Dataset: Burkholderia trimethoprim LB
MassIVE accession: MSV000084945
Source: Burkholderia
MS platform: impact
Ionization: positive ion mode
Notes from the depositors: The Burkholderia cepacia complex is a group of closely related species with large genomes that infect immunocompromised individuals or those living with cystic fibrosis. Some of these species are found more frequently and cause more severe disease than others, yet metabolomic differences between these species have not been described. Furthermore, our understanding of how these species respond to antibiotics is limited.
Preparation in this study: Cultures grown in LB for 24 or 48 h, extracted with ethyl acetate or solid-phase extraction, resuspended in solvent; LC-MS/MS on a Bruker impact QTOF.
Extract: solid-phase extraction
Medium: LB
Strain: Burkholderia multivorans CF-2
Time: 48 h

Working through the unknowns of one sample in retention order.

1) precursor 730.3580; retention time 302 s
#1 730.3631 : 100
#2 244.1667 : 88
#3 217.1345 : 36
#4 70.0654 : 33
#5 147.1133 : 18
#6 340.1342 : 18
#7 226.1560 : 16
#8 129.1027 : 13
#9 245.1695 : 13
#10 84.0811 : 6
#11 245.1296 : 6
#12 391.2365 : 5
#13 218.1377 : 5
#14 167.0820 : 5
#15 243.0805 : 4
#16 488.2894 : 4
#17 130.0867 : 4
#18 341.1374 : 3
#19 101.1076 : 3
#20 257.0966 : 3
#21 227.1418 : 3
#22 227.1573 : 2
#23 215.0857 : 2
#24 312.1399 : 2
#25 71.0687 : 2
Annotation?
By mass alone: 84.0811 C5H10N+, 70.0654 C4H8N+. Formula: undetermined. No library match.

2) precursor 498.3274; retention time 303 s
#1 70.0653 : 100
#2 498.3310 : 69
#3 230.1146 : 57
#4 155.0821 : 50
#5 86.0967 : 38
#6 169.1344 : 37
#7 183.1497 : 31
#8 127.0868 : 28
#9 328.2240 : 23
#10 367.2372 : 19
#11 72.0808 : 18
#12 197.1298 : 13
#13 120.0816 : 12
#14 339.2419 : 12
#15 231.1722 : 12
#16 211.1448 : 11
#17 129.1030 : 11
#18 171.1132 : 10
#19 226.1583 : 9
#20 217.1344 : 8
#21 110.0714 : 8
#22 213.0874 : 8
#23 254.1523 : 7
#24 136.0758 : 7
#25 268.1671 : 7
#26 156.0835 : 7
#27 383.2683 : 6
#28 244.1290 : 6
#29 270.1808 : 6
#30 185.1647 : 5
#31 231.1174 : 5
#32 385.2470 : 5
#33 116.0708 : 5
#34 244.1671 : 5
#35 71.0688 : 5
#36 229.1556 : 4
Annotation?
By mass alone: 136.0758 C8H10NO+, 127.0868 C6H11N2O+, 116.0708 C5H10NO2+, 110.0714 C5H8N3+, 86.0967 C5H12N+, 72.0808 C4H10N+, 70.0653 C4H8N+. Formula: undetermined. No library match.

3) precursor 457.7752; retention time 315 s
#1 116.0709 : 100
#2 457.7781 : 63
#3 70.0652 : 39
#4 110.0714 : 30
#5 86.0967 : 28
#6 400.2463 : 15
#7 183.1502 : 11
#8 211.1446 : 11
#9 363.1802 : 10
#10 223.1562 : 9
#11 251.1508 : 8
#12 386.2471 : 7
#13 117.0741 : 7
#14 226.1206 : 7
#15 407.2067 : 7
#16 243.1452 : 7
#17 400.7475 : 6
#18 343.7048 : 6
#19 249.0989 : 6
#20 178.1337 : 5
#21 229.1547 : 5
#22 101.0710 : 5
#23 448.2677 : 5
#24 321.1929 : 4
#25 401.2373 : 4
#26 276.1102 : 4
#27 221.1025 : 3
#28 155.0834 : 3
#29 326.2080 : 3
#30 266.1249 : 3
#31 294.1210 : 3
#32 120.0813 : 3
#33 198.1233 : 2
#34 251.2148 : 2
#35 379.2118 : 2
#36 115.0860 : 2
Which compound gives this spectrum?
By mass alone: 116.0709 C5H10NO2+, 110.0714 C5H8N3+, 86.0967 C5H12N+, 70.0652 C4H8N+. Formula: undetermined. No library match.

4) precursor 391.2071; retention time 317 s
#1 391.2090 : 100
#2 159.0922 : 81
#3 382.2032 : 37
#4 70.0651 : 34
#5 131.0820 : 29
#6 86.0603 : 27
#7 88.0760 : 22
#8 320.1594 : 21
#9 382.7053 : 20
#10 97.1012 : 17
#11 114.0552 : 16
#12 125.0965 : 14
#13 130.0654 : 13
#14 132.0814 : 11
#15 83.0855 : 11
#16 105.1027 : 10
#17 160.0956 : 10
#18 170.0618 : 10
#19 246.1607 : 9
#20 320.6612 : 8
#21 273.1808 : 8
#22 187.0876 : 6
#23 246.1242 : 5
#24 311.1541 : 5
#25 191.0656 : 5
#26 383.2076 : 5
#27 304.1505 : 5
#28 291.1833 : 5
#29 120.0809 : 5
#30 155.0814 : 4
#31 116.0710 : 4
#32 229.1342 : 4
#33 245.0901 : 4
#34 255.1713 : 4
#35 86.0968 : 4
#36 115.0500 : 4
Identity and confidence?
By mass alone: 155.0814 C7H11N2O2+, 130.0654 C9H8N+, 125.0965 C8H13O+, 116.0710 C5H10NO2+, 114.0552 C5H8NO2+, 97.1012 C7H13+, 88.0760 C4H10NO+, 86.0603 C4H8NO+, 83.0855 C6H11+, 70.0651 C4H8N+. Formula: undetermined. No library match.

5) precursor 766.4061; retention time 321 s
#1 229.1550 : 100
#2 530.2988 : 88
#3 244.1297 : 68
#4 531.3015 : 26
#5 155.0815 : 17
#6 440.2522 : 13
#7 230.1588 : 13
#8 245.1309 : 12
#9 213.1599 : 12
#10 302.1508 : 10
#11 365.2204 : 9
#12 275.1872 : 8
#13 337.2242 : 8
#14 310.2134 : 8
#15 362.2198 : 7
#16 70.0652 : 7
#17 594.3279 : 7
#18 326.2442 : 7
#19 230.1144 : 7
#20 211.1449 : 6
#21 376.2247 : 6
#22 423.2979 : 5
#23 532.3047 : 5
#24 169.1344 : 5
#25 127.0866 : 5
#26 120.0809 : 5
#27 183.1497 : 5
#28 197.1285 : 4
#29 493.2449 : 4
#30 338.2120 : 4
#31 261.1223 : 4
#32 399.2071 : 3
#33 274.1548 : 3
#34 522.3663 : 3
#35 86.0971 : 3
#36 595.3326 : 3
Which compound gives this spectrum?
By mass alone: 155.0815 C7H11N2O2+, 127.0866 C6H11N2O+, 70.0652 C4H8N+. Formula: undetermined. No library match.

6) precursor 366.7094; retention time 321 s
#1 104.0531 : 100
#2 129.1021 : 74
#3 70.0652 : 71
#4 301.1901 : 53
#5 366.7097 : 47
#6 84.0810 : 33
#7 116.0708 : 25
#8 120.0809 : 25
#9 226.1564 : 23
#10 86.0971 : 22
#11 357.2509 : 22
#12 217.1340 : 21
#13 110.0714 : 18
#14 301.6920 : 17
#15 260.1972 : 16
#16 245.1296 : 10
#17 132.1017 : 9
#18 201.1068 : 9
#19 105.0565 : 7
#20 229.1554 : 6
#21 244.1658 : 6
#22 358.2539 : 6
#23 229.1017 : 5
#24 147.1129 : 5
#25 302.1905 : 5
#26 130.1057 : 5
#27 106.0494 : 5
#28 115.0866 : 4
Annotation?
By mass alone: 147.1129 C6H15N2O2+, 132.1017 C6H14NO2+, 129.1021 C6H13N2O+, 116.0708 C5H10NO2+, 110.0714 C5H8N3+, 84.0810 C5H10N+, 70.0652 C4H8N+. Formula: undetermined. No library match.

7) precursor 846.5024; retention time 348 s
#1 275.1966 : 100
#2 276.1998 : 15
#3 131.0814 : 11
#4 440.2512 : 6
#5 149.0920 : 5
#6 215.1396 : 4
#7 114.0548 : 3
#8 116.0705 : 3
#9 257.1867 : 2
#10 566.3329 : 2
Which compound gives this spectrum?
By mass alone: 149.0920 C5H13N2O3+, 131.0814 C5H11N2O2+. Formula: undetermined. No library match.

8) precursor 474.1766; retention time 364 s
#1 474.1760 : 100 <precursor>
#2 426.1198 : 32 <C23H16N5O4+ (C2H8O lost)>
#3 440.1350 : 25 <C24H18N5O4+ (CH6O lost)>
#4 456.1668 : 24 <C25H22N5O4+ (H2O lost)>
#5 395.1369 : 20
#6 410.1237 : 15 <C23H16N5O3+ (C2H8O2 lost)>
#7 427.1228 : 10
#8 70.0649 : 9 <C4H8N+>
#9 398.1244 : 8 <C22H16N5O3+ (C3H8O2 lost)>
#10 422.1251 : 8 <C24H16N5O3+ (CH8O2 lost)>
#11 457.1700 : 8
#12 441.1383 : 8
#13 116.0699 : 7 <C5H10NO2+>
#14 412.1389 : 6 <C23H18N5O3+ (C2H6O2 lost)>
#15 411.1299 : 5
#16 396.1418 : 5
#17 423.1296 : 5
#18 394.1292 : 5 <C23H16N5O2+ (C2H8O3 lost)>
#19 110.0705 : 4 <C5H8N3+>
#20 275.0804 : 3 <C17H11N2O2+>
#21 86.0960 : 3 <C5H12N+>
#22 229.1557 : 3
#23 399.1273 : 3
#24 367.1420 : 2
#25 251.0808 : 2 <C15H11N2O2+>
#26 120.0807 : 2
#27 289.0934 : 2 <C13H13N4O4+>
#28 428.1288 : 2
Annotation?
Likely formula C25H23N5O5 ([M+H]+, ion C25H24N5O5+). Confidence 0.77.

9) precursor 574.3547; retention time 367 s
#1 574.3563 : 100 <precursor>
#2 461.2730 : 48 <C22H38N4NaO5+>
#3 474.7432 : 29
#4 70.0651 : 25 <C4H8N+>
#5 302.1499 : 20 <C16H20N3O3+>
#6 475.2458 : 17
#7 364.2196 : 15
#8 462.2766 : 12
#9 171.1484 : 9 <C9H19N2O+>
#10 72.0805 : 9 <C4H10N+>
#11 199.1434 : 8 <C10H19N2O2+>
#12 318.2143 : 7
#13 475.7478 : 6
#14 251.1358 : 5 <C11H20N2NaO3+>
#15 183.1487 : 5
#16 229.1529 : 5
#17 110.0709 : 4 <C5H8N3+>
#18 215.1385 : 4 <C10H19N2O3+>
#19 211.1435 : 3
#20 365.2277 : 3
#21 303.1523 : 3
#22 116.0705 : 3 <C5H10NO2+>
#23 460.2895 : 3
#24 223.1550 : 3 <C11H19N4O+>
#25 217.1328 : 3 <C13H17N2O+>
#26 86.0961 : 2 <C5H12N+>
#27 246.1247 : 2
#28 120.0804 : 2
#29 132.0808 : 2
Which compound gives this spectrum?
Likely formula C28H49N5O6 ([M+Na]+, ion C28H49N5NaO6+). This scan alone may not settle the call. Confidence 0.85.
Candidates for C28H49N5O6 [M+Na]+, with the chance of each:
- CCC(C)C(N)C(=O)N1CCCC1C(=O)NC(C(=O)N1CCCC1C(=O)NC(C(=O)O)C(C)CC)C(C)CC (in silico) (0.07)
- CC(C)CC(N)C(=O)N1CCCC1C(=O)NC(CC(C)C)C(=O)N1CCCC1C(=O)NC(CC(C)C)C(=O)O (0.04)
- something else (0.89)

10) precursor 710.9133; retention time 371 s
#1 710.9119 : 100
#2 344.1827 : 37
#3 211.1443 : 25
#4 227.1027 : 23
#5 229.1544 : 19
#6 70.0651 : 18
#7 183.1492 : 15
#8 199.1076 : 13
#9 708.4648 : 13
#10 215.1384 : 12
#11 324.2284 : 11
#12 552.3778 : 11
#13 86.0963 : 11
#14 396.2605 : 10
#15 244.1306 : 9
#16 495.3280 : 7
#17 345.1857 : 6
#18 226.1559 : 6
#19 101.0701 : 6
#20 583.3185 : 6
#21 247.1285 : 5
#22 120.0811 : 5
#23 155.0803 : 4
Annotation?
By mass alone: 86.0963 C5H12N+, 70.0651 C4H8N+. Formula: undetermined. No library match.

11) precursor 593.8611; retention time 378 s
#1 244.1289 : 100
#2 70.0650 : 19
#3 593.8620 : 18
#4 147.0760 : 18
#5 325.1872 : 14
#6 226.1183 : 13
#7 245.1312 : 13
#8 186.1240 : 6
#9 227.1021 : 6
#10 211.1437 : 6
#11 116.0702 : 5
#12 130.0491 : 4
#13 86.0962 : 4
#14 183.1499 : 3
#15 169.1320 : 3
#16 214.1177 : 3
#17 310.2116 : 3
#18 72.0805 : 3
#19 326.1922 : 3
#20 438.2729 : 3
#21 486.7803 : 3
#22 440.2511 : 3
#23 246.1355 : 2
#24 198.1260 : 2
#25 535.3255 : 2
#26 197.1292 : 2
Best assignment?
By mass alone: 147.0760 C5H11N2O3+, 70.0650 C4H8N+. Formula: undetermined. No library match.

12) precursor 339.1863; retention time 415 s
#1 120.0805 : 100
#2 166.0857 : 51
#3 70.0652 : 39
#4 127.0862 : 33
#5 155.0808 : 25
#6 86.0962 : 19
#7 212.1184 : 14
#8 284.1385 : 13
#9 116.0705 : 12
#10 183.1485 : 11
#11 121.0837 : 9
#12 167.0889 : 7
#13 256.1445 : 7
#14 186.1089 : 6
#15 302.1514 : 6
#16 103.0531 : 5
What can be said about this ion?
By mass alone: 127.0862 C6H11N2O+, 116.0705 C5H10NO2+, 86.0962 C5H12N+, 70.0652 C4H8N+. Candidate ion formulas, none certain: C12H27N4O7+ 0.12. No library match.

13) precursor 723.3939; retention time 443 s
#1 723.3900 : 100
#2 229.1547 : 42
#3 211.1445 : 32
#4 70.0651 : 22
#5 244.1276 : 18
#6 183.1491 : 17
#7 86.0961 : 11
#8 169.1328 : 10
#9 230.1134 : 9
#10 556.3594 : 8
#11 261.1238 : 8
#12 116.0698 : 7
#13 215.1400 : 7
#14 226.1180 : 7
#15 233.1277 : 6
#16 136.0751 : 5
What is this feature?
By mass alone: 136.0751 C8H10NO+, 116.0698 C5H10NO2+, 86.0961 C5H12N+, 70.0651 C4H8N+. Formula: undetermined. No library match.

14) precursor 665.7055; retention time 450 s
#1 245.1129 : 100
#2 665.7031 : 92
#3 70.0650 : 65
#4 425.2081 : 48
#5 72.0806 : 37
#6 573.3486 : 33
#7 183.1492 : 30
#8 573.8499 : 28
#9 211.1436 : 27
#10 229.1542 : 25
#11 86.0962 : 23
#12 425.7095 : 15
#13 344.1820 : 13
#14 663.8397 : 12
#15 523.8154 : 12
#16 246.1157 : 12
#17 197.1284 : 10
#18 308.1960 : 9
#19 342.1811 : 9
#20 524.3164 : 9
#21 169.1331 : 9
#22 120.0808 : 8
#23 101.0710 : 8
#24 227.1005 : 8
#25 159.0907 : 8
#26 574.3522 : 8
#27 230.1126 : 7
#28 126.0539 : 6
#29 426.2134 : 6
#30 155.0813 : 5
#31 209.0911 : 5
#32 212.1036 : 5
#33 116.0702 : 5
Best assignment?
By mass alone: 169.1331 C9H17N2O+, 155.0813 C7H11N2O2+, 101.0710 C4H9N2O+, 86.0962 C5H12N+, 72.0806 C4H10N+, 70.0650 C4H8N+. Formula: undetermined. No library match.

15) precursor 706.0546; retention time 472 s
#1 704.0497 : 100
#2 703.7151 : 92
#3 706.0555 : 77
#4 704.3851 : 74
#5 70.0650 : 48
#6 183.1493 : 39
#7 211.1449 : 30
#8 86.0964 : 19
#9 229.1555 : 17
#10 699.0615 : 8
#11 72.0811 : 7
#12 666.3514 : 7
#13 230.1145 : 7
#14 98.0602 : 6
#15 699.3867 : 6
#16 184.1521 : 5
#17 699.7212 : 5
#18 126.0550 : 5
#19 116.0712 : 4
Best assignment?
By mass alone: 98.0602 C5H8NO+, 86.0964 C5H12N+, 72.0811 C4H10N+, 70.0650 C4H8N+. Formula: undetermined. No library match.

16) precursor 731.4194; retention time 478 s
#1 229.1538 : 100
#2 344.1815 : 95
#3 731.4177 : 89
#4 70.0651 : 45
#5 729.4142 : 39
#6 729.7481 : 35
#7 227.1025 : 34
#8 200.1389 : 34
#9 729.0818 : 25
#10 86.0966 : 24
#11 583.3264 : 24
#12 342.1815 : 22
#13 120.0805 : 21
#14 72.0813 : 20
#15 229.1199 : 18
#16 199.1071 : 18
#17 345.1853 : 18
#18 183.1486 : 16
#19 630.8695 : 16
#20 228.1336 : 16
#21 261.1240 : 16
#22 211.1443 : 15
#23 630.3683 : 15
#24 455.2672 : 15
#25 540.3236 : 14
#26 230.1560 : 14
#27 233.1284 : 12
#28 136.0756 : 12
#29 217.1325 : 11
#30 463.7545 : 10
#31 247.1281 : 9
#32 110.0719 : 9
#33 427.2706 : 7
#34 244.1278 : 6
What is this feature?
By mass alone: 136.0756 C8H10NO+, 86.0966 C5H12N+, 70.0651 C4H8N+. Formula: undetermined. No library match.
